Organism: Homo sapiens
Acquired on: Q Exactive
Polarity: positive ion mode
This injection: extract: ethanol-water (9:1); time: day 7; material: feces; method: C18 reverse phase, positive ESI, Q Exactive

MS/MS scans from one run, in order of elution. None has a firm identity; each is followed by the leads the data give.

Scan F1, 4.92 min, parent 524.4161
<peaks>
341.306 | 100,
75.044 | 71 = C3H7O2+,
131.070 | 51 = C6H11O3+,
57.034 | 50 = C3H5O+,
471.368 | 35 = C27H51O6+ (loss of 2 H2O + NH3),
95.086 | 31 = C7H11+,
149.081 | 30 = C6H13O4+,
81.070 | 25 = C6H9+,
342.309 | 24,
57.070 | 23 = C4H9+,
109.101 | 23 = C8H13+,
71.086 | 21 = C5H11+,
97.101 | 20 = C7H13+,
129.055 | 20 = C6H9O3+,
89.060 | 19,
415.342 | 17 = C24H47O5+ (loss of C3H11NO3),
83.086 | 17 = C6H11+,
489.379 | 15 = C27H53O7+ (loss of H2O + NH3)
</peaks>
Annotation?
C27H58NO8+; most likely C27H54O8 as [M+NH4]+. No structure assigned. Likely class: Glycerolipids.
Candidates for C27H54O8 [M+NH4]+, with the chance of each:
  CCCCCCCCCCCCCCCCCC(=O)OCC(O)COCC(O)COCC(O)CO 43%
  CC(C)CCCCCCCCCCCCCCC(=O)OCC(O)COCC(O)COCC(O)CO 4%
  1,3-bis(2,3-dihydroxypropoxy)propan-2-yl octadecanoate, CCCCCCCCCCCCCCCCCC(=O)OC(COCC(O)CO)COCC(O)CO 3%
  something else 50%

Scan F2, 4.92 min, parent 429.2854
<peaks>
225.076 | 100 = C11H13O5+,
71.050 | 54 = C4H7O+,
179.071 | 37 = C10H11O3+,
197.081 | 30 = C10H13O4+,
151.076 | 24 = C9H11O2+,
125.096 | 24 = C8H13O+,
226.079 | 12,
207.065 | 9 = C11H11O4+,
243.087 | 9 = C11H15O6+ (loss of C12H26O),
253.144 | 6 = C14H21O4+ (loss of C9H20O3),
281.138 | 5,
107.086 | 4 = C8H11+,
135.081 | 4,
57.070 | 4,
299.148 | 4,
180.074 | 3,
125.060 | 3,
198.085 | 3
</peaks>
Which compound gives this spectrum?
C23H41O7+; most likely C23H40O7 as [M+H]+. No structure assigned.

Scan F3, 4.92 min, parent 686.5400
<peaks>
89.060 | 100 = C4H9O2+,
133.086 | 58 = C6H13O3+,
71.086 | 45 = C5H11+,
57.070 | 40 = C4H9+,
85.101 | 34 = C6H13+,
177.112 | 21 = C8H17O4+,
73.029 | 15 = C3H5O2+,
87.044 | 12 = C4H7O2+,
73.065 | 8 = C4H9O+,
117.091 | 7 = C6H13O2+,
83.086 | 7 = C6H11+,
103.039 | 6 = C4H7O3+,
69.070 | 6 = C5H9+,
99.117 | 5 = C7H15+,
97.101 | 5 = C7H13+,
447.346 | 4,
81.070 | 3,
90.063 | 3
</peaks>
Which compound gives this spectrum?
Tentatively CCCCCCCCCCCCCCCOCCOCCOCCOCCOCCOCCOCCOCCOCCOCCO or a related isomer (C35H72O11, [M+NH4]+). Likely class: Organooxygen compounds.
Candidates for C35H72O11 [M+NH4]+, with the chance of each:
  CCCCCCCCCCCCCCCOCCOCCOCCOCCOCCOCCOCCOCCOCCOCCO 40%
  something else 60%

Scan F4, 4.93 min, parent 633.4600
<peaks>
633.458 | 100 = C34H65O10+ (precursor),
89.060 | 47,
133.086 | 26,
57.070 | 21 = C4H9+,
71.086 | 21 = C5H11+,
121.065 | 15 = C8H9O+,
85.101 | 15 = C6H13+,
177.113 | 12,
335.220 | 11 = C20H31O4+,
87.044 | 11 = C4H7O2+,
95.086 | 9 = C7H11+,
109.101 | 9 = C8H13+,
165.092 | 8 = C10H13O2+,
107.086 | 8 = C8H11+,
73.029 | 8 = C3H5O2+,
93.070 | 7 = C7H9+,
447.350 | 4,
333.280 | 4 = C22H37O2+
</peaks>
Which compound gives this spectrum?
Ion formula probably C34H65O10+. This ion alone may not settle the call.

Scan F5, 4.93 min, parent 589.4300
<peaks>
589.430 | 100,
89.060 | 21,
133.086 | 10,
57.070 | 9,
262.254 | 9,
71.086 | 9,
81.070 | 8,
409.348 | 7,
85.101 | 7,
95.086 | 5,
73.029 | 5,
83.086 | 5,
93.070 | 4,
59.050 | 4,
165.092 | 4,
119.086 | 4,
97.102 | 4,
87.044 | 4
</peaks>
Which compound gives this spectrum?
Small ions: 119.086 C9H11+, 97.102 C7H13+, 95.086 C7H11+, 93.070 C7H9+, 89.060 C4H9O2+, 87.044 C4H7O2+, 85.101 C6H13+, 83.086 C6H11+, 81.070 C6H9+, 73.029 C3H5O2+, 71.086 C5H11+, 59.050 C3H7O+, 57.070 C4H9+. Possible markers: 89.060 (polyethylene glycol unit). Formula: undetermined. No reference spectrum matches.

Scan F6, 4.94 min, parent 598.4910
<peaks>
89.060 | 100,
133.086 | 68,
71.086 | 52 = C5H11+,
57.070 | 45 = C4H9+,
85.101 | 42 = C6H13+,
177.112 | 21,
73.029 | 10 = C3H5O2+,
87.044 | 8 = C4H7O2+,
103.039 | 7 = C4H7O3+,
371.228 | 7 = C16H35O9+,
83.086 | 7 = C6H11+,
69.070 | 6 = C5H9+,
73.065 | 5 = C4H9O+,
99.117 | 5 = C7H15+,
117.091 | 5 = C6H13O2+,
97.101 | 5 = C7H13+,
581.466 | 4 = C31H65O9+ (loss of NH3),
221.138 | 4
</peaks>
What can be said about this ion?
Tentatively CCCCCCCCCCCCCCCOCCOCCOCCOCCOCCOCCOCCOCCO or a related isomer (C31H64O9, [M+NH4]+). Likely class: Organooxygen compounds.
Candidates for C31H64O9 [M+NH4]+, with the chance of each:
  CCCCCCCCCCCCCCCOCCOCCOCCOCCOCCOCCOCCOCCO 64%
  something else 36%

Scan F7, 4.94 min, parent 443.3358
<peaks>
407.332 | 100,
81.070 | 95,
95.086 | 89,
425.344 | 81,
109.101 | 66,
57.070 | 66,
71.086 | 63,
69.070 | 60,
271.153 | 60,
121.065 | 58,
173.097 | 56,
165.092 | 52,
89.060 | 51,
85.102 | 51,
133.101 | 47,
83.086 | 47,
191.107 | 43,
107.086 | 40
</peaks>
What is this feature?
Small ions: 133.101 C10H13+, 109.101 C8H13+, 107.086 C8H11+, 95.086 C7H11+, 89.060 C4H9O2+, 85.102 C6H13+, 83.086 C6H11+, 81.070 C6H9+, 71.086 C5H11+, 69.070 C5H9+, 57.070 C4H9+. Possible markers: 89.060 (polyethylene glycol unit). Formula: undetermined. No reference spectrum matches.

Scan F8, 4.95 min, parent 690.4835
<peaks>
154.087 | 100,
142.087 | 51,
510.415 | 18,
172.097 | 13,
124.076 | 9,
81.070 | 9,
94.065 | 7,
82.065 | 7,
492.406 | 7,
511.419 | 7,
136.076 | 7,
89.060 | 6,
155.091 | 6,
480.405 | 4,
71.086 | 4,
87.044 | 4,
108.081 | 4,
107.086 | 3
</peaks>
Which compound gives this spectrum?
Small ions: 94.065 C6H8N+, 89.060 C4H9O2+, 82.065 C5H8N+, 81.070 C6H9+. Formula: undetermined. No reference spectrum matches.

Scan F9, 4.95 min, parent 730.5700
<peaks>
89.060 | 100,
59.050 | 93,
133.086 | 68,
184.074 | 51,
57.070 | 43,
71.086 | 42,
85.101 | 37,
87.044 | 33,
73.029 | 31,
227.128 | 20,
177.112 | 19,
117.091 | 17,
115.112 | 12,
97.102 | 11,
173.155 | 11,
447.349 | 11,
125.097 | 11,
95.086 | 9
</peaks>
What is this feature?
Small ions: 173.155 C10H21O2+, 125.097 C8H13O+, 97.102 C7H13+, 95.086 C7H11+, 89.060 C4H9O2+, 87.044 C4H7O2+, 85.101 C6H13+, 73.029 C3H5O2+, 71.086 C5H11+, 59.050 C3H7O+, 57.070 C4H9+. Possible markers: 89.060 (polyethylene glycol unit). Formula: undetermined. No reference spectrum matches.

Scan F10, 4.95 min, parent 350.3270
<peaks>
89.060 | 100,
151.097 | 100 = C6H15O4+ (loss of C13H29N),
57.070 | 21 = C4H9+,
133.086 | 21,
71.086 | 20 = C5H11+,
85.101 | 12 = C6H13+,
333.301 | 8 = C19H41O4+ (loss of NH3),
152.100 | 6,
107.071 | 5 = C4H11O3+,
90.063 | 5
</peaks>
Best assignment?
Tentatively 2-[2-(2-tridecoxyethoxy)ethoxy]ethanol, CCCCCCCCCCCCCOCCOCCOCCO or a related isomer (C19H40O4, [M+NH4]+). Likely class: Organooxygen compounds.
Candidates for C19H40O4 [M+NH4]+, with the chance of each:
  2-[2-(2-tridecoxyethoxy)ethoxy]ethanol, CCCCCCCCCCCCCOCCOCCOCCO 59%
  2-[2-[2-(11-methyldodecoxy)ethoxy]ethoxy]ethanol, CC(C)CCCCCCCCCCOCCOCCOCCO 7%
  something else 34%

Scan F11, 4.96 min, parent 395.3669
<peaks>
395.368 | 100 = C29H47+ (precursor),
81.070 | 88 = C6H9+,
145.101 | 85 = C11H13+,
159.117 | 74 = C12H15+,
133.101 | 58 = C10H13+,
95.086 | 52 = C7H11+,
71.086 | 47 = C5H11+,
147.117 | 45 = C11H15+,
57.070 | 41 = C4H9+,
89.060 | 38,
109.101 | 34 = C8H13+,
69.070 | 33 = C5H9+,
85.101 | 33 = C6H13+,
105.070 | 29 = C8H9+,
107.086 | 28 = C8H11+,
195.123 | 27,
173.133 | 26 = C13H17+,
83.086 | 25 = C6H11+
</peaks>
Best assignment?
C29H47+; most likely C29H50O2 as [M+H-2H2O]+. No structure assigned. Likely class: Steroids and steroid derivatives.

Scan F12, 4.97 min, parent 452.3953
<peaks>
89.060 | 100,
133.086 | 59,
71.086 | 38 = C5H11+,
57.070 | 34 = C4H9+,
239.149 | 27 = C10H23O6+,
85.101 | 25 = C6H13+,
435.369 | 19 = C24H51O6+ (loss of NH3),
177.112 | 11,
436.372 | 6,
151.097 | 4 = C6H15O4+,
69.070 | 4,
97.101 | 4,
99.117 | 4,
90.063 | 4,
83.086 | 4,
205.159 | 4,
73.065 | 3,
195.123 | 3
</peaks>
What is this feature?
Tentatively CCCCCCCCCCCCCCOCCOCCOCCOCCOCCO or a related isomer (C24H50O6, [M+NH4]+). Likely class: Organooxygen compounds.
Candidates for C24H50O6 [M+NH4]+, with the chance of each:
  CCCCCCCCCCCCCCOCCOCCOCCOCCOCCO 55%
  something else 45%

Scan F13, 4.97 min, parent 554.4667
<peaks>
89.060 | 100,
133.086 | 63,
71.086 | 50 = C5H11+,
57.070 | 47 = C4H9+,
85.101 | 41 = C6H13+,
177.112 | 17,
327.201 | 15 = C14H31O8+,
73.029 | 10 = C3H5O2+,
184.074 | 10,
103.039 | 9 = C4H7O3+,
104.107 | 7,
537.438 | 7 = C29H61O8+ (loss of NH3),
83.086 | 6 = C6H11+,
87.044 | 5 = C4H7O2+,
117.091 | 5 = C6H13O2+,
99.117 | 4 = C7H15+,
97.101 | 4 = C7H13+,
221.139 | 4
</peaks>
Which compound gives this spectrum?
Tentatively CCCCCCCCCCCCCCCOCCOCCOCCOCCOCCOCCOCCO or a related isomer (C29H60O8, [M+NH4]+). Likely class: Organooxygen compounds.
Candidates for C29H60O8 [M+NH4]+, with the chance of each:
  CCCCCCCCCCCCCCCOCCOCCOCCOCCOCCOCCOCCO 63%
  something else 37%

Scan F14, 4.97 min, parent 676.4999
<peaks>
89.060 | 100,
133.086 | 58,
57.070 | 28 = C4H9+,
71.086 | 27 = C5H11+,
85.101 | 18 = C6H13+,
121.065 | 17 = C8H9O+,
87.044 | 16 = C4H7O2+,
333.279 | 16 = C22H37O2+,
177.113 | 16,
289.253 | 12 = C20H33O+,
184.074 | 10 = C9H12O4+•,
165.091 | 10 = C10H13O2+,
147.081 | 7 = C10H11O+,
119.086 | 5 = C9H11+,
95.086 | 5 = C7H11+,
93.070 | 5 = C7H9+,
149.096 | 5 = C10H13O+,
107.086 | 5 = C8H11+
</peaks>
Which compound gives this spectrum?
Tentatively CCCCCCCCCCCCc1ccc(OCCOCCOCCOCCOCCOCCOCCOCCOCCO)cc1 or a related isomer (C36H66O10, [M+NH4]+). Likely class: Phenol ethers.
Candidates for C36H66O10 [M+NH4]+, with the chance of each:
  CCCCCCCCCCCCc1ccc(OCCOCCOCCOCCOCCOCCOCCOCCOCCO)cc1 31%
  something else 69%

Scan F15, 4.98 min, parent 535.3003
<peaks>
195.003 | 100 = C3H9NaO6P+,
535.301 | 60 = C24H49NaO9P+ (precursor),
176.993 | 53 = C3H7NaO5P+,
341.306 | 45 = C21H41O3+ (loss of C3H8NaO6P),
57.070 | 15 = C4H9+,
71.086 | 12 = C5H11+,
443.254 | 10,
342.309 | 10,
85.101 | 9 = C6H13+,
95.086 | 9 = C7H11+,
269.040 | 8,
281.247 | 8,
81.070 | 6 = C6H9+,
493.328 | 6,
517.293 | 5 = C24H47NaO8P+ (loss of H2O),
83.086 | 5 = C6H11+,
97.101 | 5 = C7H13+,
109.101 | 4 = C8H13+
</peaks>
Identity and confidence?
Probably LPG 18:0, C24H49O9P, as [M+Na]+.

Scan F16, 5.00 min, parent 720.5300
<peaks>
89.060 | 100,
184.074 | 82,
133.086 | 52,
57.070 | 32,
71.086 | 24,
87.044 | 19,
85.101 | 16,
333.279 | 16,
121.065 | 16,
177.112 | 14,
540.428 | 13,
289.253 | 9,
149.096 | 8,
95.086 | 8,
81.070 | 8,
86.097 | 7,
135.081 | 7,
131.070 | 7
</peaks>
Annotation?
Small ions: 95.086 C7H11+, 89.060 C4H9O2+, 87.044 C4H7O2+, 86.097 C5H12N+, 85.101 C6H13+, 81.070 C6H9+, 71.086 C5H11+, 57.070 C4H9+. Possible markers: 89.060 (polyethylene glycol unit). Formula: undetermined. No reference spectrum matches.

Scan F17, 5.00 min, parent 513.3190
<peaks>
341.306 | 100 = C21H41O3+ (loss of C3H9O6P),
342.309 | 23,
155.011 | 18 = C3H8O5P+,
57.070 | 16 = C4H9+,
71.086 | 15 = C5H11+,
85.101 | 9 = C6H13+,
95.086 | 9 = C7H11+,
98.984 | 8 = H4O4P+,
81.070 | 6 = C6H9+,
109.101 | 5 = C8H13+,
97.101 | 5 = C7H13+,
83.086 | 5 = C6H11+,
477.298 | 4 = C24H46O7P+ (loss of 2 H2O),
173.021 | 4,
69.070 | 3,
67.055 | 3,
57.034 | 3,
101.060 | 3
</peaks>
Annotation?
Probably LPG 18:0, C24H49O9P, as [M+H]+.

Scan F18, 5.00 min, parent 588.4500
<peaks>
89.060 | 100,
133.086 | 59,
57.070 | 36 = C4H9+,
121.065 | 34 = C8H9O+,
71.086 | 27 = C5H11+,
165.091 | 23 = C10H13O2+,
333.279 | 20,
85.101 | 19 = C6H13+,
177.113 | 18,
289.252 | 15 = C20H33O+,
403.233 | 14 = C20H35O8+ (loss of C12H27N),
209.117 | 10 = C12H17O3+,
87.044 | 10 = C4H7O2+,
147.081 | 9 = C10H11O+,
571.421 | 7 = C32H59O8+ (loss of NH3),
334.283 | 5,
93.070 | 5 = C7H9+,
377.306 | 4
</peaks>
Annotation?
Tentatively CCCCCCCCCCCCc1ccc(OCCOCCOCCOCCOCCOCCOCCO)cc1 or a related isomer (C32H58O8, [M+NH4]+).
Candidates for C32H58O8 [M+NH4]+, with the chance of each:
  CCCCCCCCCCCCc1ccc(OCCOCCOCCOCCOCCOCCOCCO)cc1 9%
  CCCCCCCCCCC(C)c1ccc(OCCOCCOCCOCCOCCOCCOCCO)cc1 (in silico) 3%
  something else 88%

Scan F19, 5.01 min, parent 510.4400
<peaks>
89.060 | 100,
133.086 | 63,
71.086 | 51 = C5H11+,
57.070 | 48 = C4H9+,
85.101 | 39 = C6H13+,
283.175 | 27 = C12H27O7+,
177.112 | 19,
493.410 | 11 = C27H57O7+ (loss of NH3),
73.029 | 11 = C3H5O2+,
103.039 | 8 = C4H7O3+,
69.070 | 5 = C5H9+,
83.086 | 5 = C6H11+,
97.102 | 5 = C7H13+,
99.117 | 5 = C7H15+,
104.107 | 5,
447.348 | 5,
494.413 | 4,
90.063 | 4
</peaks>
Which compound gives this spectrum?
Tentatively CCCCCCCCCCCCCCCOCCOCCOCCOCCOCCOCCO or a related isomer (C27H56O7, [M+NH4]+). Likely class: Organooxygen compounds.
Candidates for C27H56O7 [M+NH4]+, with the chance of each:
  CCCCCCCCCCCCCCCOCCOCCOCCOCCOCCOCCO 63%
  something else 37%

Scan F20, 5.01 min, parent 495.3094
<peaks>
341.306 | 100 = C21H41O3+ (loss of C8H3NaO2),
155.011 | 66,
89.060 | 66,
57.070 | 48 = C4H9+,
71.086 | 46 = C5H11+,
133.086 | 37,
85.101 | 31 = C6H13+,
342.309 | 23,
322.347 | 23,
98.984 | 18,
95.086 | 18 = C7H11+,
283.175 | 15,
81.070 | 13 = C6H9+,
177.113 | 12,
97.101 | 12 = C7H13+,
109.101 | 11 = C8H13+,
340.358 | 11,
83.086 | 11 = C6H11+
</peaks>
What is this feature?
Ion formula probably C29H44NaO5+. This ion alone may not settle the call.

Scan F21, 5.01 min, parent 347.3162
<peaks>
89.060 | 100,
151.097 | 47 = C6H15O4+ (loss of C14H28),
71.086 | 44 = C5H11+,
57.070 | 42 = C4H9+,
85.101 | 30 = C6H13+,
133.086 | 18,
107.071 | 6 = C4H11O3+,
90.063 | 4,
152.100 | 3,
83.086 | 2,
99.117 | 2,
69.070 | 2,
87.044 | 2
</peaks>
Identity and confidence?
Likely 2-[2-(2-tetradecoxyethoxy)ethoxy]ethanol, CCCCCCCCCCCCCCOCCOCCOCCO or a close isomer (C20H42O4, [M+H]+). Likely class: Organooxygen compounds.
Candidates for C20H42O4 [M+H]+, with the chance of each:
  2-[2-(2-tetradecoxyethoxy)ethoxy]ethanol, CCCCCCCCCCCCCCOCCOCCOCCO 71%
  something else 29%

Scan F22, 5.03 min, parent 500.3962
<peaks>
89.060 | 100,
315.180 | 99 = C16H27O6+ (loss of C12H27N),
121.065 | 83 = C8H9O+,
133.086 | 69,
165.091 | 51 = C10H13O2+,
57.070 | 50 = C4H9+,
71.086 | 41 = C5H11+,
85.101 | 34 = C6H13+,
209.118 | 23 = C12H17O3+,
316.184 | 16,
483.368 | 14 = C28H51O6+ (loss of NH3),
333.279 | 12,
289.252 | 11,
147.081 | 10 = C10H11O+,
177.113 | 10,
93.070 | 9 = C7H9+,
122.068 | 6,
227.128 | 6 = C12H19O4+
</peaks>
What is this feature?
Tentatively CCCCCCCCCCCCc1ccc(OCCOCCOCCOCCOCCO)cc1 or a related isomer (C28H50O6, [M+NH4]+). Likely class: Benzene and substituted derivatives.
Candidates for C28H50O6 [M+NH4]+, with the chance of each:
  CCCCCCCCCCCCc1ccc(OCCOCCOCCOCCOCCO)cc1 17%
  CCCCCCCCCC(C)(C)c1ccc(OCCOCCOCCOCCOCCO)cc1 (in silico) 5%
  something else 78%

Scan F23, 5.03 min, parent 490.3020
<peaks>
113.023 | 100 = C5H5O3+,
449.303 | 92,
213.003 | 83 = C8H5O7+,
203.019 | 69 = C7H7O7+,
185.008 | 69 = C7H5O6+,
157.013 | 68 = C6H5O5+,
139.003 | 68,
231.014 | 57 = C8H7O8+,
57.070 | 55 = C4H9+,
169.086 | 35 = C9H13O3+,
315.143 | 34 = C15H23O7+ (loss of C9H21NO2),
227.128 | 32 = C12H19O4+,
450.306 | 30,
455.337 | 27,
159.029 | 25 = C6H7O5+,
287.077 | 22,
343.139 | 21,
285.242 | 21 = C17H33O3+
</peaks>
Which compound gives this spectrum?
C24H44NO9+; most likely C24H40O9 as [M+NH4]+. No structure assigned. Likely class: Carboxylic acids and derivatives. A better scan would help confirm this.

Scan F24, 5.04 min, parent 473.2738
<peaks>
139.003 | 100,
213.003 | 91 = C8H5O7+,
157.013 | 84 = C6H5O5+,
185.008 | 79 = C7H5O6+,
427.321 | 59,
203.019 | 56 = C7H7O7+,
437.342 | 50,
113.023 | 45 = C5H5O3+,
57.070 | 38 = C4H9+,
428.324 | 26,
231.014 | 22 = C8H7O8+,
455.353 | 20,
381.316 | 19,
95.086 | 16 = C7H11+,
438.344 | 16,
241.071 | 14 = C11H13O6+,
109.101 | 13 = C8H13+,
81.070 | 13 = C6H9+
</peaks>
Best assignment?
C24H41O9+; most likely C24H40O9 as [M+H]+. No structure assigned.

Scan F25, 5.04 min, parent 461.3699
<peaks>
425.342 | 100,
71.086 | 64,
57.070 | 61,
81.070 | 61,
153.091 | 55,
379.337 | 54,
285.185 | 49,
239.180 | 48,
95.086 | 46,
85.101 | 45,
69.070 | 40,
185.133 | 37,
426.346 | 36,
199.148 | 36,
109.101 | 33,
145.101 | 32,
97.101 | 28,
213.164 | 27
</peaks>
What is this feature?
Small ions: 145.101 C11H13+, 109.101 C8H13+, 97.101 C7H13+, 95.086 C7H11+, 85.101 C6H13+, 81.070 C6H9+, 71.086 C5H11+, 69.070 C5H9+, 57.070 C4H9+. Formula: undetermined. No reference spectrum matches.
